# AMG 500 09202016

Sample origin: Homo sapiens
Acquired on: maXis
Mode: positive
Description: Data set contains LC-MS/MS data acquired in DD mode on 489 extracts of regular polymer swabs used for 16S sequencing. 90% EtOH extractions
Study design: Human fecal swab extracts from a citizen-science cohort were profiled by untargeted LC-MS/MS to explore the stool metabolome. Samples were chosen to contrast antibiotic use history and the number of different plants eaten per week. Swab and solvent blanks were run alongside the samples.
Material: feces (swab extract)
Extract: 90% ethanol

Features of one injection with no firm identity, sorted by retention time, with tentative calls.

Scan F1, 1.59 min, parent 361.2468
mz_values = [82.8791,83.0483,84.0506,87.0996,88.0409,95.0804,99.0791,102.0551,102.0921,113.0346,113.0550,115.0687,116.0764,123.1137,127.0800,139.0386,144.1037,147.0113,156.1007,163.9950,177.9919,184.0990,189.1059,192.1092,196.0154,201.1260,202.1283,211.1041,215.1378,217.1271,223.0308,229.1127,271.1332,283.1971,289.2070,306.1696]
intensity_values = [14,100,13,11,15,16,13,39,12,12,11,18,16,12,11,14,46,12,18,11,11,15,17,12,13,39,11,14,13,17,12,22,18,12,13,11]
Low-mass fragments fit 102.0921 C5H12NO+, 102.0551 C4H8NO2+. No formula scored well. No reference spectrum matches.

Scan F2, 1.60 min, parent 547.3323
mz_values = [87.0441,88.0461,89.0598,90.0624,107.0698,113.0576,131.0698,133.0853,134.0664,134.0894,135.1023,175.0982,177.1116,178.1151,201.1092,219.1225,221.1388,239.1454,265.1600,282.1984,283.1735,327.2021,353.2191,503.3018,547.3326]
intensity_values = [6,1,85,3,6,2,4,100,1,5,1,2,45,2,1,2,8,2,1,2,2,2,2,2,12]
ann = ["C4H7O2+","","C4H9O2+","","C4H11O3+","","C6H11O3+","C6H13O3+","","","","","C8H17O4+","","","","C10H21O5+","","","","","","","","C24H51O13+ (precursor)"]
[M+H]+ of C24H50O13; best candidate, uncertain: dodecaethylene glycol, OCCOCCOCCOCCOCCOCCOCCOCCOCCOCCOCCOCCO. Likely class: Organooxygen compounds. Confidence 0.70.
Ranked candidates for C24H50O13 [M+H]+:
dodecaethylene glycol, OCCOCCOCCOCCOCCOCCOCCOCCOCCOCCOCCOCCO, p=70%
other, p=30%

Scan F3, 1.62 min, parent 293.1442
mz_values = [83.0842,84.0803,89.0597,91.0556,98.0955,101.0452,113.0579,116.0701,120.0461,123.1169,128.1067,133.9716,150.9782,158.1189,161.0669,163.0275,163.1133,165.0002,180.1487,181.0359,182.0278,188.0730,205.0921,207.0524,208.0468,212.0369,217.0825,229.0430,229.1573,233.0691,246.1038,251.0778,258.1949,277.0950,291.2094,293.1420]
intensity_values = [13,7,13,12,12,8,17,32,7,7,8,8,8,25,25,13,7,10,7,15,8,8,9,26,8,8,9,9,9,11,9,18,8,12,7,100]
Low-mass fragments fit 116.0701 C5H10NO2+, 98.0955 C6H12N+, 89.0597 C4H9O2+, 84.0803 C5H10N+, 83.0842 C6H11+. Possible markers: 89.0597 (polyethylene glycol unit), 84.0803 (lysine or pipecolate immonium). No formula scored well. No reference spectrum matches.

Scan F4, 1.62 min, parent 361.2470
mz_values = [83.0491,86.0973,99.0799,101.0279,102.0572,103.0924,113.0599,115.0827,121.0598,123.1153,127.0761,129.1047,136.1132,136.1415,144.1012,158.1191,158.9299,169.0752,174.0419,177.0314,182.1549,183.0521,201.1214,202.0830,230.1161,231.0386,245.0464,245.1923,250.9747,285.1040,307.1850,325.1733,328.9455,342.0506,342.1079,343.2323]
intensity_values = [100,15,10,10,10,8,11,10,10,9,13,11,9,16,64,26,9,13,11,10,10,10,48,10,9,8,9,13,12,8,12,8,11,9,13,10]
Low-mass fragments fit 127.0761 C7H11O2+, 113.0599 C6H9O2+, 86.0973 C5H12N+. Possible markers: 86.0973 (leucine or isoleucine immonium). No formula scored well. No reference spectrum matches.

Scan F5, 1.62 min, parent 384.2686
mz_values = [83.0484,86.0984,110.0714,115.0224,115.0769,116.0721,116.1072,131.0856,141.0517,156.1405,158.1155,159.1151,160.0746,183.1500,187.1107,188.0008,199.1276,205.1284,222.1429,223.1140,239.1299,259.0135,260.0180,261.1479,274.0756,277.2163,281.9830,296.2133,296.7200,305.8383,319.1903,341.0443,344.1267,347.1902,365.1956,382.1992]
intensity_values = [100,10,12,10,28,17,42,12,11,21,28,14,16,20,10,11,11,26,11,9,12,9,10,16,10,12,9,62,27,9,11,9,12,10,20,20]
Low-mass fragments fit 131.0856 C10H11+, 116.1072 C6H14NO+. No formula scored well. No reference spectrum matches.

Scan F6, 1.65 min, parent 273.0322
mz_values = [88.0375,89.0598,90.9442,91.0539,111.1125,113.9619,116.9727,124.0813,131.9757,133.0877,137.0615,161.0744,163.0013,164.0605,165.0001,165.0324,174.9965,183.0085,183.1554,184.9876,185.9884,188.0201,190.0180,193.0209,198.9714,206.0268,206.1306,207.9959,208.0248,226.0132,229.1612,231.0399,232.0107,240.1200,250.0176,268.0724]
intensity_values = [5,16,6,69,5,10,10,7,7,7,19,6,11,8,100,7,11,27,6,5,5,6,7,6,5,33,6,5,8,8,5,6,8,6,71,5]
Ion formula probably C13H9N2O3S+.

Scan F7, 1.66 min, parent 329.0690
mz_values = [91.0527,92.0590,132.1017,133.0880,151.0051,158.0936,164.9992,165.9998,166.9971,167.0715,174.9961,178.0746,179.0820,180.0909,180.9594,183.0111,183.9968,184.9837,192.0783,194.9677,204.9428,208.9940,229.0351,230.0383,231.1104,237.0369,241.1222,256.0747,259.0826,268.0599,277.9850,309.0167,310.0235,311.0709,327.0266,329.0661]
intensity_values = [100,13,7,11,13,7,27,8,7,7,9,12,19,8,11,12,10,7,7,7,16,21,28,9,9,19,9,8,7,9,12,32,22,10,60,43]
Neutral losses: C6H10O4 to 183.0111. No formula scored well. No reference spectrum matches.

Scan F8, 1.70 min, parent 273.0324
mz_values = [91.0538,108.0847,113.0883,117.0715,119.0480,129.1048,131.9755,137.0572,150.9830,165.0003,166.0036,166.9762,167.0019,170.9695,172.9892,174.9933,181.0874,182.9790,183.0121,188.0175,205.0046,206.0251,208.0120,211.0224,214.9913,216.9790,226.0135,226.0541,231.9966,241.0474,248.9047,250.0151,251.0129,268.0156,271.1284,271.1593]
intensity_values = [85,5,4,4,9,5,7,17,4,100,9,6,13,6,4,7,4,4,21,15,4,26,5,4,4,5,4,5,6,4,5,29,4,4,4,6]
Ion formula probably C13H9N2O3S+.

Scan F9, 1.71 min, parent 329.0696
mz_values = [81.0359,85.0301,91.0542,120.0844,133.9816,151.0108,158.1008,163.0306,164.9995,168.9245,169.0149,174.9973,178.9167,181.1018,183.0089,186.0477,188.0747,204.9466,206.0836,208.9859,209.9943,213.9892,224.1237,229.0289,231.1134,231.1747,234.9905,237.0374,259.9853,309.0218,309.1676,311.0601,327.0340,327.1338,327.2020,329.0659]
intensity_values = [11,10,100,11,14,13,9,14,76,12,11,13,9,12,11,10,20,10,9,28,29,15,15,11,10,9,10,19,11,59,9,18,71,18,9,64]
Neutral losses: H2O to 311.0601. Low-mass fragments fit 91.0542 C7H7+. Possible markers: 91.0542 (benzyl or tropylium). No formula scored well. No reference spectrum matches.

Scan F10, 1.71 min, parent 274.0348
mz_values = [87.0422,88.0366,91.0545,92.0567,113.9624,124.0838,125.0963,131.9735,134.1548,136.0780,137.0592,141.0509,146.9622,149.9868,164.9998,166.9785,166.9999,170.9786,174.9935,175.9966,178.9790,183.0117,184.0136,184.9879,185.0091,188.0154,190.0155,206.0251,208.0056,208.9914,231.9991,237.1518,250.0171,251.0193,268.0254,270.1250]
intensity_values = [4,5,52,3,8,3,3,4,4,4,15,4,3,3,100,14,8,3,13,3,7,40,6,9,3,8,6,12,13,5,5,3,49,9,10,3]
Reads as iron adduct ion (FeC7H17NO5Na+). Confidence 0.70.

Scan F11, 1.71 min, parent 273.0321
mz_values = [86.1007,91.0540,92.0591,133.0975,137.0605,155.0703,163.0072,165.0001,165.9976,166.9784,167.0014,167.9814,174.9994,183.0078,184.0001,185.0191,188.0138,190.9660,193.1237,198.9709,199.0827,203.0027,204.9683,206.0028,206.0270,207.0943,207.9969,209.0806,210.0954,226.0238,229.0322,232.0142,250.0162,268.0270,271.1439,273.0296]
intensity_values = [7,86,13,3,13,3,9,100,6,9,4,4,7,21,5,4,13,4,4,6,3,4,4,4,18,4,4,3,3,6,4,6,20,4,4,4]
ann = ["","","","","","","","C8H5O2S+ (C5H4N2O lost)","","","","","","","","","","","","","","","","","C10H8NO2S+ (C3HNO lost)","","","","","","","","","","","C13H9N2O3S+ (precursor)"]
Ion formula probably C13H9N2O3S+. Confidence 0.55.

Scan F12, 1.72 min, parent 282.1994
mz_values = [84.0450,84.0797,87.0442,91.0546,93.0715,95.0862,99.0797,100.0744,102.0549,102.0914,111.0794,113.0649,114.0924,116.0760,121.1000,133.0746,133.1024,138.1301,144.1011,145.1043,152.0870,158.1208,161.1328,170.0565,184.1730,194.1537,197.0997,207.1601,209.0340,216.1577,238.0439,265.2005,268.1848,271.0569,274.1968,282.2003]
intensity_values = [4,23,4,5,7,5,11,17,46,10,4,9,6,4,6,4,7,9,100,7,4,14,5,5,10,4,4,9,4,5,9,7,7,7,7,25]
Low-mass fragments fit 84.0797 C5H10N+. Possible markers: 84.0797 (lysine or pipecolate immonium). No formula scored well. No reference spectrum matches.

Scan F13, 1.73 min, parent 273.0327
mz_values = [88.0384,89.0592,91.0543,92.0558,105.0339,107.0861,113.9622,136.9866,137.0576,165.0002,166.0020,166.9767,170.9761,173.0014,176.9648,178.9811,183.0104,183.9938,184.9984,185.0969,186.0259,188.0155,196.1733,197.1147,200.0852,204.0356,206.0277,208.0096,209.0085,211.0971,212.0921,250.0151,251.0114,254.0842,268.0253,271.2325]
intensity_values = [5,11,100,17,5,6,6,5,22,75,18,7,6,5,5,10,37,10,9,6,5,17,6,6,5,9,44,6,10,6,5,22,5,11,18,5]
Ion formula probably C13H9N2O3S+.

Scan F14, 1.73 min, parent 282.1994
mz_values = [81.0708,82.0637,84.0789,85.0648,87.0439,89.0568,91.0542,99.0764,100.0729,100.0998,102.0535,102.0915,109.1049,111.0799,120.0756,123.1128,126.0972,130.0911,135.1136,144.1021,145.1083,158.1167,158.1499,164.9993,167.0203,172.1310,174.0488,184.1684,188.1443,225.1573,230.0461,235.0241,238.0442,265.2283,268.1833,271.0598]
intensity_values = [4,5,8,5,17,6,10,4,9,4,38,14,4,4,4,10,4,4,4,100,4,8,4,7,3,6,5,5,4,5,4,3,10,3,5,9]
Low-mass fragments fit 91.0542 C7H7+. No formula scored well. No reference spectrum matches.

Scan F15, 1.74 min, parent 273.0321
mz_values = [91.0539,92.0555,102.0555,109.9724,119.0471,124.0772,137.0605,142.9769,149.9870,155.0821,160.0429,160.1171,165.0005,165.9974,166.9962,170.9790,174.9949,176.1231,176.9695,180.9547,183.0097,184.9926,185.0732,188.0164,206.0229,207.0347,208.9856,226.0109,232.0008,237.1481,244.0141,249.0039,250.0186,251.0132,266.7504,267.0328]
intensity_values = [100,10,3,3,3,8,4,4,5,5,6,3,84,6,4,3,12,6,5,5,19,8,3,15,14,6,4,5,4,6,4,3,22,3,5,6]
Ion formula probably C13H9N2O3S+.
